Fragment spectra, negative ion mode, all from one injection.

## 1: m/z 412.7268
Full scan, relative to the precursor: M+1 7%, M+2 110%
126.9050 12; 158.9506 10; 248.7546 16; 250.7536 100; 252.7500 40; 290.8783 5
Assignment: Likely inorganic or metal-containing ion. Elutes at 5.0 min.

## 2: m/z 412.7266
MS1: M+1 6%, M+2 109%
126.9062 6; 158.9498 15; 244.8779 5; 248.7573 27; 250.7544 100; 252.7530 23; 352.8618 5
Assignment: Likely inorganic or metal-containing ion. Elutes at 5.0 min.

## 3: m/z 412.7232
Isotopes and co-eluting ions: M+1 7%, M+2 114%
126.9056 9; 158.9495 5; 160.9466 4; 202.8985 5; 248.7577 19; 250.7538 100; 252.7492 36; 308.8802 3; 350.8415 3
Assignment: Likely inorganic or metal-containing ion. Elutes at 5.0 min.

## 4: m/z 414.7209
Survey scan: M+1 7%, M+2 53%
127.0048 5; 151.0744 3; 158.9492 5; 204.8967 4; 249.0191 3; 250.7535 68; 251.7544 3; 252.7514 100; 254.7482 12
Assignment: Likely inorganic or metal-containing ion. Elutes at 5.0 min.

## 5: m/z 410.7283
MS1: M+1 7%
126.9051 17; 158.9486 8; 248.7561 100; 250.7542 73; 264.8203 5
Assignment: Likely inorganic or metal-containing ion. Elutes at 5.1 min.

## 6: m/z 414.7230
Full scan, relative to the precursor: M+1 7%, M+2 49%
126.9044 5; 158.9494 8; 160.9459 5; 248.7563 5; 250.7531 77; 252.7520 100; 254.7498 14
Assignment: Likely inorganic or metal-containing ion. Elutes at 5.1 min.

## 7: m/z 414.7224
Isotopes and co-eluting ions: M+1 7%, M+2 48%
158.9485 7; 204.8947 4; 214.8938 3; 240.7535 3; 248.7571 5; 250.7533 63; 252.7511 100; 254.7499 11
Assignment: Likely inorganic or metal-containing ion. Elutes at 5.1 min.

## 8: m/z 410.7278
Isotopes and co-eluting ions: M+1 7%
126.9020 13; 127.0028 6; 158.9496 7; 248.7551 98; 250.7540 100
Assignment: Likely inorganic or metal-containing ion. Elutes at 5.1 min.

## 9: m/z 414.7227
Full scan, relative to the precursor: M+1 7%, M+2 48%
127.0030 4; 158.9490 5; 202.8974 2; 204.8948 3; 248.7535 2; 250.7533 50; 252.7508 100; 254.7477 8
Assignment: Likely inorganic or metal-containing ion. Elutes at 5.1 min.

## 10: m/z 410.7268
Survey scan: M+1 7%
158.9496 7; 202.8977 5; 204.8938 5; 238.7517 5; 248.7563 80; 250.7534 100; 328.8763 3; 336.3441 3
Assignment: Likely inorganic or metal-containing ion. Elutes at 5.1 min.

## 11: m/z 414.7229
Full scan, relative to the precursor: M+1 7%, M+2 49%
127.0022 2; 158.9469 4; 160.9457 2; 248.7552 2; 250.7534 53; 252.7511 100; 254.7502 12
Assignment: Likely inorganic or metal-containing ion. Elutes at 5.2 min.

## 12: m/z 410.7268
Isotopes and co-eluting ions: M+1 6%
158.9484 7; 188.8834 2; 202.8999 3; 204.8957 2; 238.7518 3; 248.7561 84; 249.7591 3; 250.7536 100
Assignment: Likely inorganic or metal-containing ion. Elutes at 5.2 min.

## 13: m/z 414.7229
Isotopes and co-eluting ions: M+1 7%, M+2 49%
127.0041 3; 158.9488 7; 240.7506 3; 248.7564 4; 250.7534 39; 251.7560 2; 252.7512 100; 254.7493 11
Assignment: Likely inorganic or metal-containing ion. Elutes at 5.2 min.

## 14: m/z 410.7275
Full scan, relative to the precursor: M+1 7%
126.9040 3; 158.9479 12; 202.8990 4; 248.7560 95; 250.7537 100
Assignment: Likely inorganic or metal-containing ion. Elutes at 5.2 min.

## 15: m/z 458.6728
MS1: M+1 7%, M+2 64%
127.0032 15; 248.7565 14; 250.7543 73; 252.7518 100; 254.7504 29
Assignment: Likely inorganic or metal-containing ion. Elutes at 5.2 min.

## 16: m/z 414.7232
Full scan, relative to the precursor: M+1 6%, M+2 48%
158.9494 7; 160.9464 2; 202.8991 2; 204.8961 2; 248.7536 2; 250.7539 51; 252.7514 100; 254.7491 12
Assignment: Likely inorganic or metal-containing ion. Elutes at 5.2 min.

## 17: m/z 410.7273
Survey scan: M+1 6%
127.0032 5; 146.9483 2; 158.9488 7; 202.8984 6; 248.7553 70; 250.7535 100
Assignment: Likely inorganic or metal-containing ion. Elutes at 5.2 min.

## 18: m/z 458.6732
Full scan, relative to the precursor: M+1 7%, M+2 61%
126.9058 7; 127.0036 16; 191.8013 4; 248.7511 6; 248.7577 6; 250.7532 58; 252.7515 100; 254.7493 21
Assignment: Likely inorganic or metal-containing ion. Elutes at 5.2 min.

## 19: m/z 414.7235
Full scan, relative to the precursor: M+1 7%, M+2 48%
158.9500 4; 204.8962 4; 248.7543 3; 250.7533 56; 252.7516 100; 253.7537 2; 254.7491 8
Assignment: Likely inorganic or metal-containing ion. Elutes at 5.2 min.

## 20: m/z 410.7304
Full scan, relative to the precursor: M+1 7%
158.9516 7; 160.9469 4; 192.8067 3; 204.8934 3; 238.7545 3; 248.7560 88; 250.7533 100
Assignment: Likely inorganic or metal-containing ion. Elutes at 5.2 min.

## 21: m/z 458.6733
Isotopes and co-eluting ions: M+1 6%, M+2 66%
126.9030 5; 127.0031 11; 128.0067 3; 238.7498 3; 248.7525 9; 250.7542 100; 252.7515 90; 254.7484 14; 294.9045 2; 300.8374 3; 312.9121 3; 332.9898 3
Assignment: Likely inorganic or metal-containing ion. Elutes at 5.3 min.

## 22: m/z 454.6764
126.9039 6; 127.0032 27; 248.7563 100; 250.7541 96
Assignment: Likely inorganic or metal-containing ion. Elutes at 5.3 min.

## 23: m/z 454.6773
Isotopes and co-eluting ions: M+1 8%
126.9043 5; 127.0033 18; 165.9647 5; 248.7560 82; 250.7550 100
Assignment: Likely inorganic or metal-containing ion. Elutes at 5.3 min.

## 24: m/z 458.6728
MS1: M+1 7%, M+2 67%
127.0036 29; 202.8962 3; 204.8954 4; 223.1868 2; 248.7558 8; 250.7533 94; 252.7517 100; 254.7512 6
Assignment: Likely inorganic or metal-containing ion. Elutes at 5.3 min.

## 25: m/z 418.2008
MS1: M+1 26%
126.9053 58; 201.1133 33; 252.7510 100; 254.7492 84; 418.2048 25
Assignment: Ion formula C22H24N7O2-; adduct and structure open. A better scan would help confirm this. Some main peaks are unassigned, so the spectrum may be mixed. Elutes at 5.3 min.

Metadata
Species: Asparagopsis taxiformis
Acquired on: Bruker timsTOF
Preparation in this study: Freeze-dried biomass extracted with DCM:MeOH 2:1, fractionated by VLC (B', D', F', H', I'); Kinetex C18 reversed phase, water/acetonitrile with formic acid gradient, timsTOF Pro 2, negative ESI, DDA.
Sample: extract: crude extract; sampling year: 2021; time: Winter; material: gametophyte thalli; fractiontype: Crude
Dataset: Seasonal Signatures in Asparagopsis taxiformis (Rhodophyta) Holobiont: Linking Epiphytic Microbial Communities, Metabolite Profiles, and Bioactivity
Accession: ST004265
